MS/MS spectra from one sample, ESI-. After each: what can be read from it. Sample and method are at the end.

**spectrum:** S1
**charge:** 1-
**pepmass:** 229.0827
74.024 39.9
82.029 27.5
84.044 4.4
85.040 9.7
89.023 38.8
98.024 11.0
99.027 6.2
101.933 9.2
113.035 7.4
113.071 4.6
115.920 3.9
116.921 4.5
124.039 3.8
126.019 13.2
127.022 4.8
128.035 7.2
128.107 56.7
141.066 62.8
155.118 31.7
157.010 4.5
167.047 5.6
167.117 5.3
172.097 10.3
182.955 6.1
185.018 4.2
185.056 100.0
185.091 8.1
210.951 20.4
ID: [M-H]- of C9H14N2O5; a weak lead is CC(O)C(NC(=O)C1CCC(=O)N1)C(=O)O or something close to it. (p = 0.50) The spectrum may be mixed. Retention 1.8 min. Energy setting: 40.
Possible structures for C9H14N2O5 [M-H]- (probability): CC(O)C(NC(=O)C1CCC(=O)N1)C(=O)O 0.39; not listed 0.61
Fragment ions: 185.091 C8H13N2O3- loss of CO2; 185.056 C7H9N2O4- loss of C2H4O; 185.018 C6H5N2O5- loss of C3H8; 141.066 C6H9N2O2- loss of C3H4O3; 128.035 C5H6NO3-; 126.019 C5H4NO3-; 113.071 C5H9N2O-; 113.035 C4H5N2O2-; 98.024 C4H4NO2-; 89.023 C3H5O3-; 85.040 C3H5N2O-; 84.044 C4H6NO-; 82.029 C4H4NO-; 74.024 C2H4NO2-

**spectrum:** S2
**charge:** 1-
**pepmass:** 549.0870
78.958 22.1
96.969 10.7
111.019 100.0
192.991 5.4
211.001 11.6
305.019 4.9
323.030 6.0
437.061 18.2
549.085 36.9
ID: [M-H]- of C18H23N4O14P; best candidate, uncertain: Uridylyl-(3',5')-uridine, O=c1ccn(C2OC(COP(=O)(O)OC3C(CO)OC(n4ccc(=O)[nH]c4=O)C3O)C(O)C2O)c(=O)[nH]1. Likely class: Pyrimidine nucleotides. (p = 0.62). Retention 1.8 min. Energy setting: 40.
Possible structures for C18H23N4O14P [M-H]- (probability): Uridylyl-(3',5')-uridine, O=c1ccn(C2OC(COP(=O)(O)OC3C(CO)OC(n4ccc(=O)[nH]c4=O)C3O)C(O)C2O)c(=O)[nH]1 0.62; O=c1ccn(C2OC(COP(=O)(O)OC3C(O)C(CO)OC3n3ccc(=O)[nH]c3=O)C(O)C2O)c(=O)[nH]1 0.12; O=c1ccn(C2OC(COP(=O)(O)OCC3OC(n4ccc(=O)[nH]c4=O)C(O)C3O)C(O)C2O)c(=O)[nH]1 0.03; not listed 0.23
Fragment ions: 549.085 C18H22N4O14P- (precursor); 111.019 C4H3N2O2-; 96.969 H2O4P-; 78.958 O3P-

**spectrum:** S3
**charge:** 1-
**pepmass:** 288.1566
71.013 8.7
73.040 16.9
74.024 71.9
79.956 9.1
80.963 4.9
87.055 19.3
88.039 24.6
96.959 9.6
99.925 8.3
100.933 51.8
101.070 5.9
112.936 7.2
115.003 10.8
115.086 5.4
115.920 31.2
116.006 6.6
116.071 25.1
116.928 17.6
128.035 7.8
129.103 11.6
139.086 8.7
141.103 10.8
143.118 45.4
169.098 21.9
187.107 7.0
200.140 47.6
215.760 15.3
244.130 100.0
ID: Fragments with one fitting formula: 141.103 C7H13N2O-, 129.103 C6H13N2O-, 116.071 C5H10NO2-, 115.086 C5H11N2O-, 115.003 C4H3O4-, 101.070 C4H9N2O-, 88.039 C3H6NO2-, 87.055 C3H7N2O-, 74.024 C2H4NO2-, 73.040 C2H5N2O-, 71.013 C3H3O2-. Often a marker: 74.024 (glycinate); isomers are possible. Retention 1.8 min. Energy setting: 40.

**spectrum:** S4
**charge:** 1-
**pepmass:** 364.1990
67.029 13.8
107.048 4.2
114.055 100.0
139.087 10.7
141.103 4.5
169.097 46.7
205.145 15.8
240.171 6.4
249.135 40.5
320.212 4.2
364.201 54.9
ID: Formula candidates: C17H26N5O4- 0.29. Fragments with one fitting formula: 114.055 C5H8NO2-, 67.029 C3H3N2-. Retention 1.8 min. Energy setting: 40.

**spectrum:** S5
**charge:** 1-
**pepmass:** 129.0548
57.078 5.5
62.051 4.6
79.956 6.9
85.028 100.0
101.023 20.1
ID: Tentative composition C6H9O3-. (p = 0.52) The spectrum may be mixed. Retention 1.8 min. Energy setting: 40.
Fragment ions: 101.023 C4H5O3- loss of C2H4; 85.028 C4H5O2- loss of C2H4O

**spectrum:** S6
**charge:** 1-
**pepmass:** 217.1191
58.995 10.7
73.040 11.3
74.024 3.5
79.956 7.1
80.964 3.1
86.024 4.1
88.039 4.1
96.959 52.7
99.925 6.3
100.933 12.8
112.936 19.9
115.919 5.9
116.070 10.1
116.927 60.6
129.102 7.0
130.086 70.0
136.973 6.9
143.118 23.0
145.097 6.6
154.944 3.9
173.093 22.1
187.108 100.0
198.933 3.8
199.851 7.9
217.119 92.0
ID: [M-H]- of C9H18N2O4; a weak lead is Serylleucine, CC(C)CC(NC(=O)C(N)CO)C(=O)O or something close to it. Likely class: Carboxylic acids and derivatives. (p = 0.62). Retention 1.8 min. Energy setting: 40.
Possible structures for C9H18N2O4 [M-H]- (probability): Serylleucine, CC(C)CC(NC(=O)C(N)CO)C(=O)O 0.18; Ser-Ile, CCC(C)C(NC(=O)C(N)CO)C(=O)O 0.07; not listed 0.75
Fragment ions: 217.119 C9H17N2O4- (precursor); 187.108 C8H15N2O3- loss of CH2O; 173.093 C7H13N2O3- loss of C2H4O; 145.097 C6H13N2O2- loss of C3H4O2; 143.118 C7H15N2O- loss of C2H2O3; 130.086 C6H12NO2- loss of C3H5NO2; 129.102 C6H13N2O- loss of C3H4O3; 116.070 C5H10NO2-; 88.039 C3H6NO2-; 86.024 C3H4NO2-; 73.040 C2H5N2O-

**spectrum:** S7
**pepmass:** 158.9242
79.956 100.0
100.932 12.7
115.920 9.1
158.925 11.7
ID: Reads as inorganic or metal-containing ion. (p = 0.80). Retention 1.8 min. Energy setting: 40.

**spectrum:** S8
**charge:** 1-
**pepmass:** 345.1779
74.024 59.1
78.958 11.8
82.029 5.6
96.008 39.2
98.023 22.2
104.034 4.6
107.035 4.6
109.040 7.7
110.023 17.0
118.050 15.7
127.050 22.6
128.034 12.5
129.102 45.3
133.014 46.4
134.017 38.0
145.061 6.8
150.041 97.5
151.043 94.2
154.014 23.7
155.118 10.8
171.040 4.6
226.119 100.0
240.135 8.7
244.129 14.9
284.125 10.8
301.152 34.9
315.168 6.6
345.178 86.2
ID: Tentative composition C14H25N4O6-. This spectrum alone may not be enough to confirm it. (p = 0.54). Retention 1.8 min. Energy setting: 40.
Fragment ions: 345.178 C14H25N4O6- (precursor); 244.129 C10H18N3O4-; 171.040 C6H7N2O4-; 155.118 C8H15N2O-; 154.014 C6H4NO4-; 145.061 C5H9N2O3-; 129.102 C6H13N2O-; 128.034 C5H6NO3-; 127.050 C5H7N2O2-; 118.050 C4H8NO3-; 110.023 C5H4NO2-; 109.040 C5H5N2O-; 107.035 C4H3N4-; 104.034 C3H6NO3-; 98.023 C4H4NO2-; 96.008 C4H2NO2-; 82.029 C4H4NO-; 74.024 C2H4NO2-

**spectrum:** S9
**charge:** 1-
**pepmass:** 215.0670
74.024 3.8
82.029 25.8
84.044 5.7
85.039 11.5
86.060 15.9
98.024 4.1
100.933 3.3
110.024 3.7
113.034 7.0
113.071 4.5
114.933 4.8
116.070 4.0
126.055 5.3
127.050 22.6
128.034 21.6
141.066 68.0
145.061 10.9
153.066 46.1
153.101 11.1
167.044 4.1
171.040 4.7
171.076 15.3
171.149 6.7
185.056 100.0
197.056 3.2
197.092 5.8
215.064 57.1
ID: Likely O=C1CCC(C(=O)NC(CO)C(=O)O)N1 or a close isomer (C8H12N2O5, [M-H]-). Likely class: Carboxylic acids and derivatives. (p = 0.71). Retention 1.8 min. Energy setting: 40.
Possible structures for C8H12N2O5 [M-H]- (probability): O=C1CCC(C(=O)NC(CO)C(=O)O)N1 0.71; not listed 0.29
Fragment ions: 215.064 C8H11N2O5- (precursor); 185.056 C7H9N2O4- loss of CH2O; 171.076 C7H11N2O3- loss of CO2; 171.040 C6H7N2O4- loss of C2H4O; 167.044 C7H7N2O3- loss of CH4O2; 153.066 C7H9N2O2- loss of CH2O3; 145.061 C5H9N2O3- loss of C3H2O2; 141.066 C6H9N2O2- loss of C2H2O3; 128.034 C5H6NO3- loss of C3H5NO2; 127.050 C5H7N2O2- loss of C3H4O3; 126.055 C6H8NO2- loss of C2H3NO3; 116.070 C5H10NO2- loss of C3HNO3; 113.071 C5H9N2O-; 113.034 C4H5N2O2-; 98.024 C4H4NO2-; 86.060 C4H8NO-; 85.039 C3H5N2O-; 84.044 C4H6NO-; 82.029 C4H4NO-

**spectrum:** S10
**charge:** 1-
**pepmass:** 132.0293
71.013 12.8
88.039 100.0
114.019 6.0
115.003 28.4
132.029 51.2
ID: [M-H]- of C4H7NO4; best candidate, uncertain: Aspartic acid, NC(CC(=O)O)C(=O)O. Likely class: Carboxylic acids and derivatives. (p = 0.55). Retention 1.8 min. Energy setting: 40.
Possible structures for C4H7NO4 [M-H]- (probability): Aspartic acid, NC(CC(=O)O)C(=O)O 0.55; not listed 0.45
Fragment ions: 132.029 C4H6NO4- (precursor); 115.003 C4H3O4- loss of NH3; 114.019 C4H4NO3- loss of H2O; 88.039 C3H6NO2- loss of CO2; 71.013 C3H3O2- loss of CH3NO2

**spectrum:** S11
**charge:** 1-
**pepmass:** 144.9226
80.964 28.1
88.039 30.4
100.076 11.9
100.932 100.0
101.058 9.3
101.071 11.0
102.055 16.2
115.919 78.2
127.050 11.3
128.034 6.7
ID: Reads as inorganic or metal-containing ion. (p = 0.80). Retention 1.8 min. Energy setting: 40.

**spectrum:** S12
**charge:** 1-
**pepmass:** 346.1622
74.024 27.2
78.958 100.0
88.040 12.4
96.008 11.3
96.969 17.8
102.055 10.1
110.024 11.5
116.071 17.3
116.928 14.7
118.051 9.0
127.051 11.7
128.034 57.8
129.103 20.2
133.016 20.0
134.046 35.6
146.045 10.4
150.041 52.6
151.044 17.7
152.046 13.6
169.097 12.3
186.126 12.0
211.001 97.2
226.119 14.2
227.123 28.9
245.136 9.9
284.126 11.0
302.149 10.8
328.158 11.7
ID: Fragments with one fitting formula: 128.034 C5H6NO3-, 116.071 C5H10NO2-, 110.024 C5H4NO2-, 102.055 C4H8NO2-, 88.040 C3H6NO2-, 74.024 C2H4NO2-. Often a marker: 74.024 (glycinate); isomers are possible. The spectrum may be mixed. Retention 1.8 min. Energy setting: 40.

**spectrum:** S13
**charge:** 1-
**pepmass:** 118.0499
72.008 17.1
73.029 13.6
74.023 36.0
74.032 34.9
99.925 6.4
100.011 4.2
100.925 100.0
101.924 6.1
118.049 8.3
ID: Composition C4H8NO3-; not identified further. The spectrum may be mixed. Retention 1.8 min. Energy setting: 40.

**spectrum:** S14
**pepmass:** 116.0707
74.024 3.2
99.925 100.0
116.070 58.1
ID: Composition C5H10NO2-; not identified further. May be an in-source fragment. The spectrum may be mixed. Retention 1.8 min. Energy setting: 40.

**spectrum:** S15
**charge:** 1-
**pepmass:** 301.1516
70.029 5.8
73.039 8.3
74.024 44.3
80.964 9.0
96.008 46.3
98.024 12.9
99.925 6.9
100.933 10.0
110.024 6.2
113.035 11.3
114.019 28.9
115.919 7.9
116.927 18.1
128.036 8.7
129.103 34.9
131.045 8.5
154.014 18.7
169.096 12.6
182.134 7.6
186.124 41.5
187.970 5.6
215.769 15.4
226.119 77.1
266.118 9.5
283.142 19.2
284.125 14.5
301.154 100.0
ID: Formula candidates: C12H21N4O5- 0.90. Top candidate: [M-H]- of C12H22N4O5. Assuming C12H21N4O5-: peaks explained: 284.125 C12H18N3O5-, 186.124 C8H16N3O2-, 169.096 C8H13N2O2-, 154.014 C6H4NO4-, 131.045 C4H7N2O3-, 129.103 C6H13N2O-, 128.036 C5H6NO3-, 114.019 C4H4NO3-, 113.035 C4H5N2O2-, 110.024 C5H4NO2-, 98.024 C4H4NO2-, 96.008 C4H2NO2-, 74.024 C2H4NO2-, 73.039 C2H5N2O-, 70.029 C3H4NO-. Precursor loses NH3 to 284.125, C2H5NO2 to 226.119. Retention 1.8 min. Energy setting: 40.

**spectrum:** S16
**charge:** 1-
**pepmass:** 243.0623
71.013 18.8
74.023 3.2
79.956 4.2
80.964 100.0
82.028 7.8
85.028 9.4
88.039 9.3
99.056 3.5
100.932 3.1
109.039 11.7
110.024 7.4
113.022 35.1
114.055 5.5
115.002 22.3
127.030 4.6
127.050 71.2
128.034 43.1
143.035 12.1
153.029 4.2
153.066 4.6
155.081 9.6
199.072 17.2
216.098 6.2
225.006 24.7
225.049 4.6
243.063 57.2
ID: Precursor loses CO2 to 199.072. Fragments with one fitting formula: 128.034 C5H6NO3-, 115.002 C4H3O4-, 114.055 C5H8NO2-, 110.024 C5H4NO2-, 88.039 C3H6NO2-, 71.013 C3H3O2-. Retention 1.8 min. Energy setting: 40.

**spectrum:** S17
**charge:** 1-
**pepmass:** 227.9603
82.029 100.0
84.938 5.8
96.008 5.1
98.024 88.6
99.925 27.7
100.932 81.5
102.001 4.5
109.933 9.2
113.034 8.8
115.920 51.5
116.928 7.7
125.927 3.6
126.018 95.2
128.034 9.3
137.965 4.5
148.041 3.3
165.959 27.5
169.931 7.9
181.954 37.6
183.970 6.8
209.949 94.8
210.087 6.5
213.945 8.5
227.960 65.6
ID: Reads as inorganic or metal-containing ion. (p = 0.80). Retention 1.8 min. Energy setting: 40.

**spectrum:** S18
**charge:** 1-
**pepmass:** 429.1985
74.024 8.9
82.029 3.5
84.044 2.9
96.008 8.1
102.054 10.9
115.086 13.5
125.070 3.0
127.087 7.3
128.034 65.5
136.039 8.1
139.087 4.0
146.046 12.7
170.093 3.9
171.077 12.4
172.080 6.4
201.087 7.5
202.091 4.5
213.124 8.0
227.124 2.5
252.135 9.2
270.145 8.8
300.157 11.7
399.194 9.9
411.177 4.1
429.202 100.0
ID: Formula candidates: C18H29N4O8- 0.15. Fragments with one fitting formula: 128.034 C5H6NO3-, 115.086 C5H11N2O-, 102.054 C4H8NO2-, 74.024 C2H4NO2-. Retention 1.8 min. Energy setting: 40.

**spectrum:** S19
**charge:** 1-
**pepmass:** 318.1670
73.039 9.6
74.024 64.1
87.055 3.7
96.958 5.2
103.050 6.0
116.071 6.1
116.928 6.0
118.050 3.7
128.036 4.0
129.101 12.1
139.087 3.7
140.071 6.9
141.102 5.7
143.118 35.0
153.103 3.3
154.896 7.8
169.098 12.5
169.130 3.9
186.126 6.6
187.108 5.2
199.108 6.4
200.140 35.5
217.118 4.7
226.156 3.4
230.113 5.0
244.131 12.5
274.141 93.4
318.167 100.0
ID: Composition C13H24N3O6-; not identified further. (p = 1.00). Retention 1.8 min. Energy setting: 40.
Fragment ions: 318.167 C13H24N3O6- (precursor); 230.113 C9H16N3O4- loss of C4H8O2; 217.118 C9H17N2O4-; 200.140 C9H18N3O2-; 199.108 C9H15N2O3-; 187.108 C8H15N2O3-; 169.098 C8H13N2O2-; 143.118 C7H15N2O-; 141.102 C7H13N2O-; 140.071 C7H10NO2-; 139.087 C7H11N2O-; 129.101 C6H13N2O-; 116.071 C5H10NO2-; 103.050 C3H7N2O2-; 74.024 C2H4NO2-; 73.039 C2H5N2O-
